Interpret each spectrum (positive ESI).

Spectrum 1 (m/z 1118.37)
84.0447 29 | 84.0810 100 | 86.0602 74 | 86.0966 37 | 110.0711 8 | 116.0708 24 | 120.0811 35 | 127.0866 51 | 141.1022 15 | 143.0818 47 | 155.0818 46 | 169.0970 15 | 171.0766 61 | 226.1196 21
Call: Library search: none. No confident formula. Small ions: 171.0766 C7H11N2O3+, 169.0970 C8H13N2O2+, 155.0818 C7H11N2O2+, 143.0818 C6H11N2O2+, 141.1022 C7H13N2O+, 127.0866 C6H11N2O+, 120.0811 C8H10N+, 116.0708 C5H10NO2+, 110.0711 C5H8N3+, 86.0966 C5H12N+, 86.0602 C4H8NO+, 84.0810 C5H10N+, 84.0447 C4H6NO+. Often a marker: 120.0811 (phenylalanine immonium), 86.0966 (leucine or isoleucine immonium), 84.0810 (lysine or pipecolate immonium); isomers are possible. Retention 492 s.

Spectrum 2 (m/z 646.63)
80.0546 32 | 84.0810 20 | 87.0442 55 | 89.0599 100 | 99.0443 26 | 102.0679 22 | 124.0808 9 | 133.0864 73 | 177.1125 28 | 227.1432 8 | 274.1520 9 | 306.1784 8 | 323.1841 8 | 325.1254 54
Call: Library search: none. No confident formula. Small ions: 133.0864 C6H13O3+, 99.0443 C5H7O2+, 89.0599 C4H9O2+, 87.0442 C4H7O2+, 84.0810 C5H10N+. Often a marker: 133.0864 (polyethylene glycol unit), 89.0599 (polyethylene glycol unit), 84.0810 (lysine or pipecolate immonium); isomers are possible. Retention 475 s.

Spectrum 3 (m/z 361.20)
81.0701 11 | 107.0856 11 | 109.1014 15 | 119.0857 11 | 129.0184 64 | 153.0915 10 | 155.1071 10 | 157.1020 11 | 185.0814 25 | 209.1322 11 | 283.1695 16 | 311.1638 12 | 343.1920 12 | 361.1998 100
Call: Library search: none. No confident formula. Small ions: 155.1071 C9H15O2+, 153.0915 C9H13O2+, 129.0184 C5H5O4+, 119.0857 C9H11+, 109.1014 C8H13+, 107.0856 C8H11+, 81.0701 C6H9+. Retention 491 s.

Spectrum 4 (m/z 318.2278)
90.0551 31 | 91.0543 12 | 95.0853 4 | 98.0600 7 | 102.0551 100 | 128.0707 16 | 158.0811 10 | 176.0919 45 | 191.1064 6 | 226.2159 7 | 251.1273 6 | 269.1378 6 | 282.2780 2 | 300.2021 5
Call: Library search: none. No confident formula. Small ions: 158.0811 C7H12NO3+, 128.0707 C6H10NO2+, 102.0551 C4H8NO2+, 98.0600 C5H8NO+, 91.0543 C7H7+, 90.0551 C3H8NO2+. Retention 483 s.

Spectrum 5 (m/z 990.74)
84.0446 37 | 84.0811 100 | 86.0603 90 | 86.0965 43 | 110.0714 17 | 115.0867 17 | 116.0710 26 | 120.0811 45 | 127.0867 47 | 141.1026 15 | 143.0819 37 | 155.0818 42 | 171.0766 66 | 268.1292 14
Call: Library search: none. No confident formula. Small ions: 171.0766 C7H11N2O3+, 155.0818 C7H11N2O2+, 143.0819 C6H11N2O2+, 141.1026 C7H13N2O+, 127.0867 C6H11N2O+, 120.0811 C8H10N+, 116.0710 C5H10NO2+, 115.0867 C5H11N2O+, 110.0714 C5H8N3+, 86.0965 C5H12N+, 86.0603 C4H8NO+, 84.0811 C5H10N+, 84.0446 C4H6NO+. Often a marker: 120.0811 (phenylalanine immonium), 110.0714 (histidine immonium), 86.0965 (leucine or isoleucine immonium); isomers are possible. Retention 479 s.

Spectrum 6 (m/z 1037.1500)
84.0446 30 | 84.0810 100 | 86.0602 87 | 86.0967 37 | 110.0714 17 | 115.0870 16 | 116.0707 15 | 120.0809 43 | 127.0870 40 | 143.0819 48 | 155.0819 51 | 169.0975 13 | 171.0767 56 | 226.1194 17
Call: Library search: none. No confident formula. Small ions: 171.0767 C7H11N2O3+, 169.0975 C8H13N2O2+, 155.0819 C7H11N2O2+, 143.0819 C6H11N2O2+, 127.0870 C6H11N2O+, 120.0809 C8H10N+, 116.0707 C5H10NO2+, 115.0870 C5H11N2O+, 110.0714 C5H8N3+, 86.0967 C5H12N+, 86.0602 C4H8NO+, 84.0810 C5H10N+, 84.0446 C4H6NO+. Often a marker: 120.0809 (phenylalanine immonium), 110.0714 (histidine immonium), 86.0967 (leucine or isoleucine immonium); isomers are possible. Retention 472 s.

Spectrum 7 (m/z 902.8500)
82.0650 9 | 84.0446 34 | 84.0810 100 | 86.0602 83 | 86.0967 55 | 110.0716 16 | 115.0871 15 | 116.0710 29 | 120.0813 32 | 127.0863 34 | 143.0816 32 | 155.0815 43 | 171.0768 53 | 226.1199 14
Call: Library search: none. No confident formula. Small ions: 171.0768 C7H11N2O3+, 155.0815 C7H11N2O2+, 143.0816 C6H11N2O2+, 127.0863 C6H11N2O+, 120.0813 C8H10N+, 116.0710 C5H10NO2+, 115.0871 C5H11N2O+, 110.0716 C5H8N3+, 86.0967 C5H12N+, 86.0602 C4H8NO+, 84.0810 C5H10N+, 84.0446 C4H6NO+, 82.0650 C5H8N+. Often a marker: 120.0813 (phenylalanine immonium), 110.0716 (histidine immonium), 86.0967 (leucine or isoleucine immonium); isomers are possible. Retention 484 s.

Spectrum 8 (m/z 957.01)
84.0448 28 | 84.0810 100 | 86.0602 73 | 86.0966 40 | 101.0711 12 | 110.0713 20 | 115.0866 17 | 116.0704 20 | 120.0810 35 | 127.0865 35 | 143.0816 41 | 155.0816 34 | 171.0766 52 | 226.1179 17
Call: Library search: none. No confident formula. Small ions: 171.0766 C7H11N2O3+, 155.0816 C7H11N2O2+, 143.0816 C6H11N2O2+, 127.0865 C6H11N2O+, 120.0810 C8H10N+, 116.0704 C5H10NO2+, 115.0866 C5H11N2O+, 110.0713 C5H8N3+, 101.0711 C4H9N2O+, 86.0966 C5H12N+, 86.0602 C4H8NO+, 84.0810 C5H10N+, 84.0448 C4H6NO+. Often a marker: 120.0810 (phenylalanine immonium), 110.0713 (histidine immonium), 86.0966 (leucine or isoleucine immonium); isomers are possible. Retention 492 s.

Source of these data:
Source given for the study: environmental samples
Acquired on: Q Exactive
Setting: coral reef, Moorea
Extract: solid-phase extraction (PPL)
Material: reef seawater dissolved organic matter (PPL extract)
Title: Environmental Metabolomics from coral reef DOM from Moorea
